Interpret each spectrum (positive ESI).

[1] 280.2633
{280.2634, 100}(C18H34NO+ (precursor)) {263.2370, 83}(C18H31O+ loss of NH3) {245.2264, 66}(C18H29+ loss of H2O + NH3) {95.0852, 18}(C7H11+ loss of C11H23NO) {109.1010, 16}(C8H13+ loss of C10H21NO) {123.1169, 11}(C9H15+ loss of C9H19NO) {149.1325, 10}(C11H17+ loss of C7H17NO) {165.1637, 10}(C12H21+ loss of C6H13NO) {161.1324, 9} {135.1169, 9}(C10H15+ loss of C8H19NO)
Assignment: Ion C18H34NO+, likely [M+H]+ of C18H33NO; structure open. Class: Fatty Acyls. Retention time: 775 s.

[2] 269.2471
{123.1168, 100}(C9H15+ loss of C8H18O2) {147.0805, 98} {109.1010, 92}(C8H13+ loss of C9H20O2) {251.2008, 84} {137.1322, 69}(C10H17+ loss of C7H16O2) {91.0539, 68}(C7H7+ loss of C10H26O2) {128.9534, 50} {119.0853, 50}(C9H11+ loss of C8H22O2) {233.2267, 47}(C17H29+ loss of 2 H2O) {191.1791, 45}(C14H23+ loss of C3H10O2)
Assignment: Ion C17H33O2+, likely [M+H]+ of C17H32O2; structure open. Retention time: 790 s.

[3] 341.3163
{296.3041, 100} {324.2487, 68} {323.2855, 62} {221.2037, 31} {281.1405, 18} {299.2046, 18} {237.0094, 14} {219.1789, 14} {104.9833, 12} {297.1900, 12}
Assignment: Best ion formula, uncertain: C20H41N2O2+. This scan alone may not settle the call. Retention time: 790 s.

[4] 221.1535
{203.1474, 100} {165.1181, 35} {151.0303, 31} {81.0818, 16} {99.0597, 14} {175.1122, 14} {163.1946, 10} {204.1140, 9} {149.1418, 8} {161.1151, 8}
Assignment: Best ion formula, uncertain: C14H21O2+. Retention time: 769 s.

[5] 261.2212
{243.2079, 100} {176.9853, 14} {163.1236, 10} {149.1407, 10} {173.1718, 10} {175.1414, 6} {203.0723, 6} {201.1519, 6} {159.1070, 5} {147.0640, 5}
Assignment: Best ion formula, uncertain: C18H29O+. This scan alone may not settle the call. Retention time: 797 s.

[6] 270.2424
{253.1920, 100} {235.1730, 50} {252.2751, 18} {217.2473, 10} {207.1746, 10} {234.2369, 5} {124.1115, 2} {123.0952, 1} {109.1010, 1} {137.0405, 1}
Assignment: Composition C16H32NO2+; not identified further. This scan alone may not settle the call. Much of the strong signal is not assigned to this ion. Retention time: 773 s.

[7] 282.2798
{282.2799, 100}(C18H36NO+ (precursor)) {247.2445, 33} {265.2535, 28}(C18H33O+ loss of NH3) {97.1009, 24}(C7H13+ loss of C11H23NO) {135.1168, 18}(C10H15+ loss of C8H21NO) {114.0912, 16}(C6H12NO+ loss of C12H24) {149.1324, 15}(C11H17+ loss of C7H19NO) {95.0853, 15}(C7H11+ loss of C11H25NO) {111.1167, 15}(C8H15+ loss of C10H21NO) {109.1010, 13}(C8H13+ loss of C10H23NO)
Assignment: Composition C18H36NO+; not identified further. Class: Fatty Acyls. Retention time: 780 s.

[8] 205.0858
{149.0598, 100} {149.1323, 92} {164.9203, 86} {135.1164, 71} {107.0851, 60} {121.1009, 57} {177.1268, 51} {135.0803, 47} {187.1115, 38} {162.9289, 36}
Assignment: Composition C12H13O3+; not identified further. This scan alone may not settle the call. Retention time: 794 s.

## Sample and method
Organism or sample type: Homo sapiens
Instrument: LTQ Orbitrap Velos
Preparation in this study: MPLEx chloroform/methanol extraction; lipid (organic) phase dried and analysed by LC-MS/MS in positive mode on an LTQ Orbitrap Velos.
Method: lipidomics, positive mode
Time: 24 hours
Treatment: icMERS-CoV infection
Material: Calu-3 2B4 cells
Data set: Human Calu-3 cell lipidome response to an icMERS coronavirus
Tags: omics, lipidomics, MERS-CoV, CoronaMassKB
